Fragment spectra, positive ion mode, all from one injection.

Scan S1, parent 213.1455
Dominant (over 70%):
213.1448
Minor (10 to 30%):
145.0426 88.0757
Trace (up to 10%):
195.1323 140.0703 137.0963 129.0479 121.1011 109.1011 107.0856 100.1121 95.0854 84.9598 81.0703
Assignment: The ion is C10H22NaO3+. Another ion of the same compound would help confirm this. tR 6.7 min.

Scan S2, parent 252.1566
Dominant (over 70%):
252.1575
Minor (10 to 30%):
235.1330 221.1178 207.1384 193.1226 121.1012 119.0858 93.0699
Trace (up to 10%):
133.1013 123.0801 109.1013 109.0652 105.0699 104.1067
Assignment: C12H23NNaO3+; most likely C12H23NO3 as [M+Na]+. No structure assigned. Another ion of the same compound would help confirm this. Estimated probability 0.92. tR 6.6 min.
Peak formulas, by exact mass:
  93.0699 C7H9+
  104.1067 C5H14NO+
  105.0699 C8H9+
  109.0652 C7H9O+
  109.1013 C8H13+
  119.0858 C9H11+
  121.1012 C9H13+
  123.0801 C8H11O+
  133.1013 C10H13+
  193.1226 C12H17O2+ (loss of H6NNaO)
  252.1575 precursor

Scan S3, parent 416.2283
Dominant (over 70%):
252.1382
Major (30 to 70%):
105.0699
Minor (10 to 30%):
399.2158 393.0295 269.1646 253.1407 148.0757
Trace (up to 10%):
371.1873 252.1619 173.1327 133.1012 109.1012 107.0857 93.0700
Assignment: Tentative composition C20H34NO8+. This spectrum alone may not be enough to confirm it. Estimated probability 0.58. tR 6.7 min.
Peak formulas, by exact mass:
  93.0700 C7H9+
  105.0699 C8H9+
  107.0857 C8H11+
  109.1012 C8H13+
  133.1012 C10H13+
  173.1327 C13H17+
  252.1382 C17H18NO+

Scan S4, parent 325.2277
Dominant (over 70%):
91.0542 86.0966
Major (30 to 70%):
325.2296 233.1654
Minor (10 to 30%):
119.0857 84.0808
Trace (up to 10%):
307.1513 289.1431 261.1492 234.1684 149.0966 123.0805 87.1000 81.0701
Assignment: Likely Denatonium, CC[N+](CC)(CC(=O)Nc1c(C)cccc1C)Cc1ccccc1 (C21H29N2O, [M]+). Estimated probability 0.79. tR 6.7 min.
Peak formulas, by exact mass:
  81.0701 C6H9+
  84.0808 C5H10N+
  86.0966 C5H12N+
  91.0542 C7H7+ benzyl/tropylium
  119.0857 C9H11+
  123.0805 C8H11O+
  149.0966 C10H13O+
  233.1654 C14H21N2O+ (loss of C7H8)
  325.2296 precursor
Candidates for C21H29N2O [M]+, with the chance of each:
  Denatonium, CC[N+](CC)(CC(=O)Nc1c(C)cccc1C)Cc1ccccc1: 0.79
  something else: 0.21

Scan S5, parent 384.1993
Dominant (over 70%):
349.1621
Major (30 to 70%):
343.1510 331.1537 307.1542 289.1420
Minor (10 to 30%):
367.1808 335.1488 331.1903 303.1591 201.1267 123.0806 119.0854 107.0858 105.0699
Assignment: Tentative composition C19H30NO7+. Estimated probability 0.58. tR 6.8 min.
Peak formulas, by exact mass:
  105.0699 C8H9+
  107.0858 C8H11+
  119.0854 C9H11+
  123.0806 C8H11O+
  201.1267 C14H17O+
  289.1420 C17H21O4+ (loss of C2H9NO3)
  303.1591 C18H23O4+ (loss of CH7NO3)
  307.1542 C17H23O5+ (loss of C2H7NO2)
  331.1537 C19H23O5+ (loss of 2 H2O + NH3)
  335.1488 C18H23O6+ (loss of CH7NO)

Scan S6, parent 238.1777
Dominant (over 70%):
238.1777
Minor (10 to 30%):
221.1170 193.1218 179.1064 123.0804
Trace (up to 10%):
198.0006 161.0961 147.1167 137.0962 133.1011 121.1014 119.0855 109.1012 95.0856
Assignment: Tentative composition C12H25NNaO2+. tR 6.7 min.

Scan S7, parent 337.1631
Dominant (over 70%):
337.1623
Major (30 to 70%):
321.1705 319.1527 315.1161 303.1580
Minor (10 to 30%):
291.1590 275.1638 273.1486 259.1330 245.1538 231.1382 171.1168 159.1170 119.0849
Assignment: C18H25O6+; most likely C18H24O6 as [M+H]+. No structure assigned. Estimated probability 0.83. tR 6.7 min.
Peak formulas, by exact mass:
  119.0849 C9H11+
  159.1170 C12H15+
  171.1168 C13H15+
  231.1382 C15H19O2+
  245.1538 C16H21O2+ (loss of C2H4O4)
  259.1330 C16H19O3+ (loss of C2H6O3)
  273.1486 C17H21O3+ (loss of CH2O2 + H2O)
  275.1638 C17H23O3+ (loss of CH2O3)
  291.1590 C17H23O4+ (loss of CH2O2)
  319.1527 C18H23O5+ (loss of H2O)
  337.1623 precursor

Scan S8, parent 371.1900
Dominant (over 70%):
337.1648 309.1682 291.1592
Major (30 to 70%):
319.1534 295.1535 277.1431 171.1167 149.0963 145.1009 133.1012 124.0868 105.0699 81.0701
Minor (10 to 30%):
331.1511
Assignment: Small ions: 171.1167 C13H15+, 145.1009 C11H13+, 133.1012 C10H13+, 105.0699 C8H9+, 81.0701 C6H9+. tR 6.7 min.

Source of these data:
Source given for the study: environmental samples
Acquired on: Q Exactive
Study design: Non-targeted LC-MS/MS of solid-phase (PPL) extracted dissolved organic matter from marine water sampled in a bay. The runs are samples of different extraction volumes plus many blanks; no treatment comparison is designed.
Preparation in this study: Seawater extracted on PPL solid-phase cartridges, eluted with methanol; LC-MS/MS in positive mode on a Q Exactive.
Method: positive mode
Extract: PPL solid-phase extraction
Material: seawater dissolved organic matter
Data set: Marine DOM Hawaii K-Bay Survey
